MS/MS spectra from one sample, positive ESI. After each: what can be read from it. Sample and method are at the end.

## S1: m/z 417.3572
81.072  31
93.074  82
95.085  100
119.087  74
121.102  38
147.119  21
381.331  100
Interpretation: Tentative composition C24H49O5+. This ion alone may not settle the call. Confidence 0.76. tR 467 s.
Annotated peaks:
121.102 C9H13+
119.087 C9H11+
95.085 C7H11+
81.072 C6H9+

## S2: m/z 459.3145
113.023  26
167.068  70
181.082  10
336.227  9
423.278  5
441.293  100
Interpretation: Tentative composition C28H43O5+. A better scan would help confirm this. tR 454 s.

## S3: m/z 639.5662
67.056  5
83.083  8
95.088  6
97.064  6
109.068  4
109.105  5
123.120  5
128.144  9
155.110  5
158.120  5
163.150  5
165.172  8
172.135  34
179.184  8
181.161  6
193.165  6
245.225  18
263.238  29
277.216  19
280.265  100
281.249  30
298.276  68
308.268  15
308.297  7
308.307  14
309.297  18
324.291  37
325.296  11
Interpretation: Small ions: 172.135 C9H18NO2+, 163.150 C12H19+, 128.144 C8H18N+, 67.056 C5H7+. No formula scored well. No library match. tR 453 s.

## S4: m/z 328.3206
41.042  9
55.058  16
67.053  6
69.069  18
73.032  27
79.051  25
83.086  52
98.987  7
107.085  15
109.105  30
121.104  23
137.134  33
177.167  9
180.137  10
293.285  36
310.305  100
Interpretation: Ion formula C20H42NO2+; adduct and structure open. tR 467 s.

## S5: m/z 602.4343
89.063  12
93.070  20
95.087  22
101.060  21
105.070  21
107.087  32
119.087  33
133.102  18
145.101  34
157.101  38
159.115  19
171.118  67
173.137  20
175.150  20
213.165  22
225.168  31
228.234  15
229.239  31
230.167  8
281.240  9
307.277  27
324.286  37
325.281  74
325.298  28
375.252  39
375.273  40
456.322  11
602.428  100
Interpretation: Small ions: 171.118 C13H15+, 133.102 C10H13+, 105.070 C8H9+. No formula scored well. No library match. tR 478 s.

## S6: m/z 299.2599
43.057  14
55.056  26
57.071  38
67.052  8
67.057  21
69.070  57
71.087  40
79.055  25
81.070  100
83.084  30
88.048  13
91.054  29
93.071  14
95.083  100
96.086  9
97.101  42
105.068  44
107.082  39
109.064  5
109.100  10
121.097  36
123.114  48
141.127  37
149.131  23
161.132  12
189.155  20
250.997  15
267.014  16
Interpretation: Ion C18H35O3+, likely [M+H]+ of C18H34O3; structure open. A better scan would help confirm this. Confidence 0.79. tR 478 s.
Annotated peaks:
161.132 C12H17+
141.127 C9H17O+
109.100 C8H13+
109.064 C7H9O+
97.101 C7H13+
93.071 C7H9+
91.054 C7H7+
83.084 C6H11+
81.070 C6H9+
79.055 C6H7+
71.087 C5H11+
69.070 C5H9+
57.071 C4H9+
Structure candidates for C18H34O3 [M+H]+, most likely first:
0.30 FA 18:1+1O, CCCCCCCCC1OC1CCCCCCCC(=O)O
0.70 something else

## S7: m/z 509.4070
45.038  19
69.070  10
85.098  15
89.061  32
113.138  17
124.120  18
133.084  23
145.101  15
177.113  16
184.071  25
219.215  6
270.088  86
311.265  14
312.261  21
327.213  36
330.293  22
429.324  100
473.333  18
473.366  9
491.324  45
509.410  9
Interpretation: Tentative composition C27H57O8+. This ion alone may not settle the call. tR 475 s.

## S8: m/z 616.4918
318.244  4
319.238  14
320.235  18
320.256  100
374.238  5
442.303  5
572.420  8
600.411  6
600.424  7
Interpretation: Tentative composition C36H67NNaO5+. This ion alone may not settle the call. Confidence 0.61. tR 452 s.
Annotated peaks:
318.244 C20H32NO2+

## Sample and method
Source given for the study: unidentified soil organisms
Mass spectrometer: TripleTOF 5600
Material: soil
Method: positive mode, TripleTOF 5600
Project: Nitrogen deposition soil samples
